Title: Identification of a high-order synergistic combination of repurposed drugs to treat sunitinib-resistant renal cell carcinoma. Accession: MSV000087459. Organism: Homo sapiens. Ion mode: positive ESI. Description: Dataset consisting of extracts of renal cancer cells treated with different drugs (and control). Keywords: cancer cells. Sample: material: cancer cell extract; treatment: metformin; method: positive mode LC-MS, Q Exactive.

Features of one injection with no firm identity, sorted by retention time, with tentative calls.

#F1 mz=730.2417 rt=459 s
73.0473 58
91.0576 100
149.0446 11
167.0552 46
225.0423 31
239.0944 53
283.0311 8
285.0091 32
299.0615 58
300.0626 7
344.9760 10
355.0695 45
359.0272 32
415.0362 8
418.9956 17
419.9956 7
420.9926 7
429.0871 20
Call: Likely siloxane background ion.

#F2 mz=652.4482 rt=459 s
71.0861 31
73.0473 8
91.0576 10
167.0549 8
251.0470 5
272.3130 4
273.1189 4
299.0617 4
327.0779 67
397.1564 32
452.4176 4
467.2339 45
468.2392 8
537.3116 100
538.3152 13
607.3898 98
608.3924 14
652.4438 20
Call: Precursor loses C2H7N to 607.3898.

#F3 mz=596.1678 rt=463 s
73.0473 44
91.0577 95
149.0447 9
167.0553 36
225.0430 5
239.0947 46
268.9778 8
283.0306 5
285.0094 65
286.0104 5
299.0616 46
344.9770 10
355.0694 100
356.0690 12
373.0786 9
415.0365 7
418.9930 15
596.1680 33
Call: Likely siloxane background ion.

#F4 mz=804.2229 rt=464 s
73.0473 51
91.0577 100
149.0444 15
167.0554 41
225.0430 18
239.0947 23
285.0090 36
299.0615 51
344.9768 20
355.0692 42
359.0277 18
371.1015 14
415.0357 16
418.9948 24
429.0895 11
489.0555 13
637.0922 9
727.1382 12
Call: Likely siloxane background ion.

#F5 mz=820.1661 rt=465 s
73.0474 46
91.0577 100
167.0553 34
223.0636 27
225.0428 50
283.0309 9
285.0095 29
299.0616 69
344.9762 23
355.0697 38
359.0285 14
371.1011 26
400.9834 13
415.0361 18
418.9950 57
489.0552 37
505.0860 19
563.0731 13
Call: Likely siloxane background ion.

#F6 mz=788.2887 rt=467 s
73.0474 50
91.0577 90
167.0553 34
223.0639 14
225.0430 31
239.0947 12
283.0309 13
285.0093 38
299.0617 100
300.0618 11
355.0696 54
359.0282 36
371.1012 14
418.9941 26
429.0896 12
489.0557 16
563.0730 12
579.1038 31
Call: Likely siloxane background ion.

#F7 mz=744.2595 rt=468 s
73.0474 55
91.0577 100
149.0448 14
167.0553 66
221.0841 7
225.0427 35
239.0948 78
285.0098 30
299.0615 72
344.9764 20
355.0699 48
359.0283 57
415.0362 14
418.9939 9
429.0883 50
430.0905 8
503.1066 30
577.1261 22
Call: Likely siloxane background ion.

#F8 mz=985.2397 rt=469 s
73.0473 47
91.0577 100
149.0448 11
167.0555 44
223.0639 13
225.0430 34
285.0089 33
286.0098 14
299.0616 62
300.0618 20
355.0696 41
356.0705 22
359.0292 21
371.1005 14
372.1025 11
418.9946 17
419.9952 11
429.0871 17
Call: Likely siloxane background ion.

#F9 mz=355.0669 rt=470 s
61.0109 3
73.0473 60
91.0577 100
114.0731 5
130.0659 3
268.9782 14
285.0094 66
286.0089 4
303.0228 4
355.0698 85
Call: Likely siloxane background ion.

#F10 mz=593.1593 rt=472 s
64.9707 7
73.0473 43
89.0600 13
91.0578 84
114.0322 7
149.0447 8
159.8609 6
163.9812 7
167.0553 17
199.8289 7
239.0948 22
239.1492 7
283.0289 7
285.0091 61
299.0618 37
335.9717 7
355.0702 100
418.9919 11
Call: Likely siloxane background ion.

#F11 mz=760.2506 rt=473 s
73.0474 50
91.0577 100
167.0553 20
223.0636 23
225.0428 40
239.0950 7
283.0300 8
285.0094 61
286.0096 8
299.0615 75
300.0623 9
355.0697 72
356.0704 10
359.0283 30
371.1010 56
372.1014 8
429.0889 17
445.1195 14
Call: Likely siloxane background ion.

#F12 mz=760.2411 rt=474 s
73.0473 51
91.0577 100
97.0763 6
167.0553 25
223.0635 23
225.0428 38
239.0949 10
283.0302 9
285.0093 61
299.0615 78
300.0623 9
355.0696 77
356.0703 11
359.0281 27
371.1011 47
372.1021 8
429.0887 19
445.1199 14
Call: Likely siloxane background ion.

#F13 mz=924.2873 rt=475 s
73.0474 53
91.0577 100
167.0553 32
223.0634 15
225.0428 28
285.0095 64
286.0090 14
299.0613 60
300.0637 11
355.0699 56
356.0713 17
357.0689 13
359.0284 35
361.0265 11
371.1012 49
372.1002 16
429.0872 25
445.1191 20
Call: Likely siloxane background ion.

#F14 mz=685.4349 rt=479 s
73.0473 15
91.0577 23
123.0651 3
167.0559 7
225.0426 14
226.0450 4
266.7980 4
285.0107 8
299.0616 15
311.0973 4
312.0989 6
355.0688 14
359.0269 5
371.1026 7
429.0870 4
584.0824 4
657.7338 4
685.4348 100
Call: Likely siloxane background ion.

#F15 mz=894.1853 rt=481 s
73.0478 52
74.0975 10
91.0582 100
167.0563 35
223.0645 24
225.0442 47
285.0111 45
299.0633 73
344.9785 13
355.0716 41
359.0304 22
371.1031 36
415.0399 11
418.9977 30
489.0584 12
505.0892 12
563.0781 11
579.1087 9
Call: Likely siloxane background ion.
